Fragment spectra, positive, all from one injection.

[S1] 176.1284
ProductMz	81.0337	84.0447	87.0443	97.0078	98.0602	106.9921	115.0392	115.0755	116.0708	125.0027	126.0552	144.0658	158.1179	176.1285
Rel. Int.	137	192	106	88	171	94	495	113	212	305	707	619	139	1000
Composition C8H18NO3+; not identified further. A better scan would help confirm this. RT = 1.2 min

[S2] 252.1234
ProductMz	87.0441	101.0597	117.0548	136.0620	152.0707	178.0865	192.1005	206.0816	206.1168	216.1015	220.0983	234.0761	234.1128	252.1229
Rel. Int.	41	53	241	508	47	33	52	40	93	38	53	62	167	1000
Composition C13H18NO4+; not identified further. RT = 1.2 min

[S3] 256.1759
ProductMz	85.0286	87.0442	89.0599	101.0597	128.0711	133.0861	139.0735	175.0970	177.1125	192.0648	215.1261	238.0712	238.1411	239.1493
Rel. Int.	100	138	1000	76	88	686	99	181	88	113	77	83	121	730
assignment	C4H5O2+	C4H7O2+	C4H9O2+ (*CCOCCO)	C5H9O2+	-	C6H13O3+ (*CCOCCOCCO)	-	C8H15O4+ (C2H11NO2 lost)	C8H17O4+ (*CCOCCOCCOCCO)	-	-	-	-	C10H23O6+ (NH3 lost)
[M+NH4]+ of C10H22O6, probably pentaethylene glycol, OCCOCCOCCOCCOCCO. Likely class: Organooxygen compounds. Confidence 0.86. RT = 1.3 min.
Chance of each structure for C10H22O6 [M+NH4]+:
- pentaethylene glycol, OCCOCCOCCOCCOCCO: 86%
- not listed: 14%

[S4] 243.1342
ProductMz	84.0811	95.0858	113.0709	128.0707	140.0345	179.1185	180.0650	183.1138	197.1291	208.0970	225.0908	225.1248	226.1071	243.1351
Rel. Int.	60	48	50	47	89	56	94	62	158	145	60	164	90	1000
assignment	C5H10N+	C7H11+	C5H9N2O+	C6H10NO2+	C6H6NO3+	C10H15N2O+ (CH2O2 + H2O lost)	C9H10NO3+ (C2H9NO lost)	C9H15N2O2+ (C2H4O2 lost)	C10H17N2O2+ (CH2O2 lost)	C11H14NO3+ (H2O + NH3 lost)	-	-	C11H16NO4+ (NH3 lost)	precursor
Composition C11H19N2O4+; not identified further. Confidence 0.96. RT = 1.3 min

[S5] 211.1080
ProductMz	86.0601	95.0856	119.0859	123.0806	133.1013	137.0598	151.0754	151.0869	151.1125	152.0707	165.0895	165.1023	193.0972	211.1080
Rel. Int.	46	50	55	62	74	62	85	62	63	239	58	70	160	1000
assignment	C4H8NO+	C7H11+	C9H11+ (CH4N2O3 lost)	C8H11O+ (C2H4N2O2 lost)	-	C8H9O2+ (C2H6N2O lost)	C9H11O2+ (CH4N2O lost)	C8H11N2O+ (C2H4O2 lost)	-	C8H10NO2+ (C2H5NO lost)	-	C9H13N2O+ (CH2O2 lost)	C10H13N2O2+ (H2O lost)	precursor
Composition C10H15N2O3+; not identified further. A better scan would help confirm this. Confidence 0.96. RT = 1.3 min

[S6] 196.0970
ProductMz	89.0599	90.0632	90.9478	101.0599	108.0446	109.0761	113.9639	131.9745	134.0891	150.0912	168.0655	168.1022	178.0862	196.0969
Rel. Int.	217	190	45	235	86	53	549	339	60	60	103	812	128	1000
assignment	C4H9O2+	-	-	C5H9O2+ (C5H5NO lost)	C6H6NO+ (C4H8O2 lost)	-	-	-	-	C9H12NO+ (CH2O2 lost)	C8H10NO3+ (C2H4 lost)	C9H14NO2+ (CO lost)	C10H12NO2+ (H2O lost)	precursor
Ion formula probably C10H14NO3+. Confidence 0.82. RT = 1.3 min

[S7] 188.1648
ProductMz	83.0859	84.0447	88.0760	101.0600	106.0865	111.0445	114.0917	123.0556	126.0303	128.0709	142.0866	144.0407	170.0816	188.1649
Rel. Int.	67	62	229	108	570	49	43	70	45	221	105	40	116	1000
assignment	C6H11+	C4H6NO+	C4H10NO+	C5H9O2+ (C5H13N lost)	C4H12NO2+ (C6H10 lost)	-	C6H12NO+ (C4H10O lost)	-	-	-	-	-	-	precursor
[M+H]+ of C10H21NO2; best candidate, uncertain: Cyclohexyldiethanolamine, OCCN(CCO)C1CCCCC1. Likely class: Organonitrogen compounds. Confidence 0.66. RT = 1.6 min.
Chance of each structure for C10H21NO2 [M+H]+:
- Cyclohexyldiethanolamine, OCCN(CCO)C1CCCCC1: 66%
- not listed: 34%

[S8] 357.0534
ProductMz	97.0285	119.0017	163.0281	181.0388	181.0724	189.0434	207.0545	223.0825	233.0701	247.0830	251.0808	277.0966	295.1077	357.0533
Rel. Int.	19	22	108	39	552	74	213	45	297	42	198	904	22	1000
Losses from the precursor: SO3 to 277.0966. No formula scored well. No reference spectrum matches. RT = 2.0 min

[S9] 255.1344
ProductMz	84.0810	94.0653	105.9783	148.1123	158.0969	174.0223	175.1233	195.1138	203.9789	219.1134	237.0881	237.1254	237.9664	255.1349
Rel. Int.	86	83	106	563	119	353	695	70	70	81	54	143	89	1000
assignment	C5H10N+	C6H8N+	-	C10H14N+	C11H12N+ (CH7NO4 lost)	-	C11H15N2+ (CH4O4 lost)	C10H15N2O2+ (C2H4O2 lost)	-	C12H15N2O2+ (2 H2O lost)	-	-	-	precursor
[M+H]+ of C12H18N2O4, probably pyrraline, NC(CCCCn1c(C=O)ccc1CO)C(=O)O. Likely class: Carboxylic acids and derivatives. Confidence 0.79. RT = 2.1 min.
Chance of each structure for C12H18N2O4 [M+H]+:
- pyrraline, NC(CCCCn1c(C=O)ccc1CO)C(=O)O: 79%
- not listed: 21%

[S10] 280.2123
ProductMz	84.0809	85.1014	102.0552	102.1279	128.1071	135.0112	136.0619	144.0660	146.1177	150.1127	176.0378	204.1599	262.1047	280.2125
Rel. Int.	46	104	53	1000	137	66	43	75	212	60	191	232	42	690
assignment	C5H10N+	C6H13+	C4H8NO2+	C6H16N+	C7H14NO+	-	-	C6H10NO3+	C7H16NO2+	C6H16NO3+	-	C10H22NO3+ (C3H8O2 lost)	-	precursor
Likely formula C13H29NO5 ([M+H]+, ion C13H30NO5+). Confidence 0.77. RT = 2.2 min

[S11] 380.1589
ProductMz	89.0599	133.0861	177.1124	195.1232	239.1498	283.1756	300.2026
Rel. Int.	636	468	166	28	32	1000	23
assignment	C4H9O2+	C6H13O3+	C8H17O4+	-	-	C12H27O7+ (H3NO3S lost)	-
[M+NH4]+ of C12H26O10S; best candidate, uncertain: O=S(=O)(O)OCCOCCOCCOCCOCCOCCO. Likely class: Organic sulfuric acids and derivatives. Confidence 0.63. RT = 2.2 min.
Chance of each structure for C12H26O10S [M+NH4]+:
- O=S(=O)(O)OCCOCCOCCOCCOCCOCCO: 63%
- not listed: 37%

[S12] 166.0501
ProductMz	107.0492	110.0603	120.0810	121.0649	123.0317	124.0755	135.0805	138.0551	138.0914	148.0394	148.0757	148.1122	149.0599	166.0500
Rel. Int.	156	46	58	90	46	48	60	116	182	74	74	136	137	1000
Ion formula probably C8H8NO3+. RT = 2.3 min

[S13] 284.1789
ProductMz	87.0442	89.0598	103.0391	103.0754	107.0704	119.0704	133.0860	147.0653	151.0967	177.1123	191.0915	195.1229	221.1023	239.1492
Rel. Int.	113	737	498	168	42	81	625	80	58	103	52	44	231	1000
[M+H]+ of C12H26O7; best candidate, uncertain: Hexaethylene glycol, OCCOCCOCCOCCOCCOCCO. The selected precursor is its M+1 isotope peak. Confidence 0.53. RT = 2.4 min

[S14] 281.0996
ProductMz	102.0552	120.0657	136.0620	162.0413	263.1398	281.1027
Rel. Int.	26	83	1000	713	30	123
assignment	-	C4H10NO3+	C5H6N5+	C6H4N5O+	-	precursor
[M+H]+ of C10H12N6O4; best candidate, uncertain: 3-hydroxy-2-(7H-purin-6-ylcarbamoylamino)butanoic acid, CC(O)C(NC(=O)Nc1ncnc2nc[nH]c12)C(=O)O. Confidence 0.66. RT = 2.5 min.
Chance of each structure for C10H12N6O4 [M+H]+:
- 3-hydroxy-2-(7H-purin-6-ylcarbamoylamino)butanoic acid, CC(O)C(NC(=O)Nc1ncnc2nc[nH]c12)C(=O)O: 66%
- not listed: 34%

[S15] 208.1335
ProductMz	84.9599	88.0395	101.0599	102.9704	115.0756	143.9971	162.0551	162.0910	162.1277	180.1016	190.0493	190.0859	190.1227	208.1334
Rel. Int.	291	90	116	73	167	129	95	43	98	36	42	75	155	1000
Ion formula probably C12H18NO2+. RT = 2.6 min

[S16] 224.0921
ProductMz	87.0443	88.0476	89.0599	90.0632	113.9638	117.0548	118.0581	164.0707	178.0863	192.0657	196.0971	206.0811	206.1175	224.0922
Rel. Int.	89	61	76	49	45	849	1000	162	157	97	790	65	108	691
assignment	C4H7O2+	-	C4H9O2+	-	-	C5H9O3+	-	C9H10NO2+ (C2H4O2 lost)	C10H12NO2+ (CH2O2 lost)	C10H10NO3+ (CH4O lost)	C10H14NO3+ (CO lost)	C11H12NO3+ (H2O lost)	-	precursor
Likely formula C11H13NO4 ([M+H]+, ion C11H14NO4+). Confidence 0.78. RT = 2.7 min

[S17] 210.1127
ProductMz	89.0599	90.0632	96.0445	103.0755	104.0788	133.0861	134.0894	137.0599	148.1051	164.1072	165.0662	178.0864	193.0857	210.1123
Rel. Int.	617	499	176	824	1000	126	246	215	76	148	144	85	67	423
assignment	-	-	C5H6NO+	C5H11O2+	-	-	-	C8H9O2+ (C3H7NO lost)	-	C10H14NO+ (CH2O2 lost)	-	C10H12NO2+ (CH4O lost)	C11H13O3+ (NH3 lost)	precursor
Likely formula C11H15NO3 ([M+H]+, ion C11H16NO3+). Confidence 0.86. RT = 2.7 min

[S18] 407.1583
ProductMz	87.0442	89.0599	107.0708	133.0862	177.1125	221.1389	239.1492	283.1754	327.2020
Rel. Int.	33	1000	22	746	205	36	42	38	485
assignment	-	C4H9O2+ (*CCOCCO)	-	C6H13O3+ (*CCOCCOCCO)	C8H17O4+ (*CCOCCOCCOCCO)	-	C10H23O6+ (*OCCOCCOCCOCCOCCO)	-	C14H31O8+ (*OCCOCCOCCOCCOCCOCCOCCO)
[M+H]+ of C14H30O11S, probably O=S(=O)(O)OCCOCCOCCOCCOCCOCCOCCO. Likely class: Organic sulfuric acids and derivatives. Confidence 0.74. RT = 2.9 min.
Chance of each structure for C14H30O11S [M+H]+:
- O=S(=O)(O)OCCOCCOCCOCCOCCOCCOCCO: 74%
- not listed: 26%

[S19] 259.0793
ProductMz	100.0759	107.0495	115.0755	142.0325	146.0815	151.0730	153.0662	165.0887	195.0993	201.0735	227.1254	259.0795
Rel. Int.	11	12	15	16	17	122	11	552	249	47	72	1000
assignment	-	-	-	-	-	C7H12NaO2+	-	-	-	C7H14NaO5+ (C2H2O2 lost)	-	precursor
Likely formula C9H16O7 ([M+Na]+, ion C9H16NaO7+). Likely class: Carboxylic acids and derivatives. This ion alone may not settle the call. Confidence 0.87. RT = 2.9 min

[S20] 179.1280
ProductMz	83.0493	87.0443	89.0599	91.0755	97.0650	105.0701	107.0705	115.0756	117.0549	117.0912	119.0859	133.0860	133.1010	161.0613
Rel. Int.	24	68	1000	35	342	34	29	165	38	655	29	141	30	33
assignment	-	C4H7O2+ (C4H12O2 lost)	C4H9O2+ (C4H10O2 lost)	-	C6H9O+ (C2H10O3 lost)	-	-	C6H11O2+ (C2H8O2 lost)	-	C6H13O2+ (C2H6O2 lost)	-	C6H13O3+ (C2H6O lost)	-	-
[M+H]+ of C8H18O4; best candidate, uncertain: 2-[2-(2-Ethoxyethoxy)ethoxy]ethanol, CCOCCOCCOCCO. Likely class: Organooxygen compounds. Confidence 0.57. RT = 3.0 min.
Chance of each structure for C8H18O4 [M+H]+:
- 2-[2-(2-Ethoxyethoxy)ethoxy]ethanol, CCOCCOCCOCCO: 57%
- 2-(2-(2-ethoxyethoxy)ethoxy)ethanol, COCCOCCOCCOC: 10%
- not listed: 33%

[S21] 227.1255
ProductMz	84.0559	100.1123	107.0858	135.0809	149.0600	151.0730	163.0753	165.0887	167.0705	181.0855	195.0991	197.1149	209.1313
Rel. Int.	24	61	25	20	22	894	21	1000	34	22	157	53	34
Losses from the precursor: CH4O to 195.0991. No formula scored well. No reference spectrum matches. RT = 3.0 min

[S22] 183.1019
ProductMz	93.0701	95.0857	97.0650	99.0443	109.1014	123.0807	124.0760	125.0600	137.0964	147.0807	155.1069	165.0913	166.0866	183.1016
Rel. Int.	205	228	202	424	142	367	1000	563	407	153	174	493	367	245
assignment	C7H9+ (C3H6O3 lost)	C7H11+ (C3H4O3 lost)	C6H9O+ (C4H6O2 lost)	C5H7O2+ (C5H8O lost)	C8H13+ (C2H2O3 lost)	C8H11O+ (C2H4O2 lost)	-	C7H9O2+ (C3H6O lost)	C9H13O+ (CH2O2 lost)	C10H11O+ (2 H2O lost)	C9H15O2+ (CO lost)	C10H13O2+ (H2O lost)	-	precursor
Composition C10H15O3+; not identified further. Confidence 1.00. RT = 3.0 min

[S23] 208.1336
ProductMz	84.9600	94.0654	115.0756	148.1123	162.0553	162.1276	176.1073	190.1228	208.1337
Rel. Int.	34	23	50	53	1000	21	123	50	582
Ion formula probably C12H18NO2+. Some main peaks are unassigned, so the spectrum may be mixed. RT = 3.1 min

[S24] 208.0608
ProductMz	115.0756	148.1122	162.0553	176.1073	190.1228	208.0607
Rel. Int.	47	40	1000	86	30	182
assignment	-	-	C9H8NO2+ (CH2O2 lost)	-	-	precursor
Likely formula C10H9NO4 ([M+H]+, ion C10H10NO4+). Confidence 0.89. RT = 3.1 min

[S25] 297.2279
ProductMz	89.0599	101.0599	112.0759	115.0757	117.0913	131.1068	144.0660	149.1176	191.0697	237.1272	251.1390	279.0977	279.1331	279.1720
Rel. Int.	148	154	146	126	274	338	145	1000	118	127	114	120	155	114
assignment	C4H9O2+	C5H9O2+	-	C6H11O2+	C6H13O2+	C7H15O2+	-	C7H17O3+	-	-	-	-	-	-
Ion formula probably C14H33O6+. Confidence 0.79. RT = 3.1 min

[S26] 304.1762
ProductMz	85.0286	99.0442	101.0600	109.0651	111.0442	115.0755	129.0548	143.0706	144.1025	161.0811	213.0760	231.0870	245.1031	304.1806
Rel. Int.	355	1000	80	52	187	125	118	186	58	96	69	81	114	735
Losses from the precursor: C3H9N to 245.1031. Formula candidates: C14H26NO6+ 0.66. If C14H26NO6+: fragment formulas: 245.1031 C11H17O6+, 231.0870 C10H15O6+, 161.0811 C7H13O4+, 144.1025 C7H14NO2+, 143.0706 C7H11O3+, 129.0548 C6H9O3+, 115.0755 C6H11O2+, 111.0442 C6H7O2+, 109.0651 C7H9O+, 101.0600 C5H9O2+, 99.0442 C5H7O2+, 85.0286 C4H5O2+. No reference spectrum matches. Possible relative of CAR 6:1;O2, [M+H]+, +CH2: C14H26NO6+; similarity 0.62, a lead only. RT = 3.1 min

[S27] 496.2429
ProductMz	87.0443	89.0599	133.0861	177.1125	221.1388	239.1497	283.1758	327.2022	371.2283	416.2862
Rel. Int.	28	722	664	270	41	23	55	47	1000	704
Losses from the precursor: SO3 to 416.2862. Low-mass fragments fit 133.0861 C6H13O3+, 89.0599 C4H9O2+. Commonly read as 133.0861 (polyethylene glycol unit), 89.0599 (polyethylene glycol unit), though other structures fit. No formula scored well. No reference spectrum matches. RT = 3.2 min

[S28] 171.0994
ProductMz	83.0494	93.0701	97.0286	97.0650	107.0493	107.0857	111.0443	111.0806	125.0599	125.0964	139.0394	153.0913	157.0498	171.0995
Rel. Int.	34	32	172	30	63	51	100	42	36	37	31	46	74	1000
Composition C7H16NaO3+; not identified further. This ion alone may not settle the call. RT = 3.3 min

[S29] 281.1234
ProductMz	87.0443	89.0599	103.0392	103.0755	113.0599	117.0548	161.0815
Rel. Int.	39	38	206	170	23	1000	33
assignment	-	-	C4H7O3+	C5H11O2+	-	C5H9O3+	-
[M+H]+ of C11H20O8; best candidate, uncertain: COC(=O)COCCOCCOCCOCC(=O)O. Likely class: Carboxylic acids and derivatives. Confidence 0.52. RT = 3.4 min.
Chance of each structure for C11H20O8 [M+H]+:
- COC(=O)COCCOCCOCCOCC(=O)O: 52%
- not listed: 48%

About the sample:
Source given for the study: environmental samples
Mass spectrometer: Q Exactive
Study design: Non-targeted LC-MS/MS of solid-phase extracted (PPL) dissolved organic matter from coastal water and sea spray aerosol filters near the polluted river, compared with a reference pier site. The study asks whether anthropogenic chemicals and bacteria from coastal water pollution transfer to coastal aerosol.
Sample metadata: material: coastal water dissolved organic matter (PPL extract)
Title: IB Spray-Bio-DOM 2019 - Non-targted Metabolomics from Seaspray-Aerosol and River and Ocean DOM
